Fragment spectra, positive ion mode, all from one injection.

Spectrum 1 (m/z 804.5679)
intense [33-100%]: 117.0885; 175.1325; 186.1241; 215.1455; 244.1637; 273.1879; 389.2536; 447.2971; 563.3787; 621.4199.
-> Ion formula probably C45H79N3O7P+. This ion alone may not settle the call. It comes off at 382 s.
Peak formulas, by exact mass: m/z 621.4199 C36H62O6P+ (loss of C9H17N3O) | m/z 244.1637 C11H22N3O3+ | m/z 175.1325 C9H19O3+

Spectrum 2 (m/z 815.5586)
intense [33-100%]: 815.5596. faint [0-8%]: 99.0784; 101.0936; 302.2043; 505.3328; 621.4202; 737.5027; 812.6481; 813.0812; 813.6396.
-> Ion formula probably C46H81NaO8P+. This ion alone may not settle the call. It comes off at 382 s.

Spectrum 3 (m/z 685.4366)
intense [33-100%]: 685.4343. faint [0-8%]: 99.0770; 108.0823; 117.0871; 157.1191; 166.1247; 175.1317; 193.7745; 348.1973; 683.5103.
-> Composition C42H63NaO4P+; not identified further. This ion alone may not settle the call. It comes off at 384 s.

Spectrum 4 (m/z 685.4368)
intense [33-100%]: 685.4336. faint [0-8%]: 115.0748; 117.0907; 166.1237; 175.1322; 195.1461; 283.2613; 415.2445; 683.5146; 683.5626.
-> Composition C42H63NaO4P+; not identified further. This ion alone may not settle the call. It comes off at 384 s.

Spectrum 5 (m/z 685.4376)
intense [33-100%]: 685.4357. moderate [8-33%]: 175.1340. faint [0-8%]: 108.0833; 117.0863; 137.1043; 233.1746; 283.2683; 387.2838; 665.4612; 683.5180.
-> Composition C42H63NaO4P+; not identified further. This ion alone may not settle the call. It comes off at 385 s.

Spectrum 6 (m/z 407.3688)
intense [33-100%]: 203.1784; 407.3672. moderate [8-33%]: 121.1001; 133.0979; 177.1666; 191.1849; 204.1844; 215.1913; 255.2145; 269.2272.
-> Composition C30H47+; not identified further. A better scan would help confirm this. It comes off at 387 s.

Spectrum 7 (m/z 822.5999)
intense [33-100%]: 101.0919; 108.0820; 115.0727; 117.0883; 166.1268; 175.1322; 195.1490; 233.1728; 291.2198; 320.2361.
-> Fragments with one fitting formula: 108.0820 C7H10N+. It comes off at 389 s.

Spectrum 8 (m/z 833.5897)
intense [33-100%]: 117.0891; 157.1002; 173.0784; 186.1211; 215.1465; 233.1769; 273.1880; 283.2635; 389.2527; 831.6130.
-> A weak lead: PC 40:7, C48H82NO8P, [M+H]+. What was isolated is the M+1 isotope of that ion. It comes off at 389 s.

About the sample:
Species: Homo sapiens
Acquired on: maXis
Clinical group: healthy
Material: skin
Study: DrugMetabolism
Accession: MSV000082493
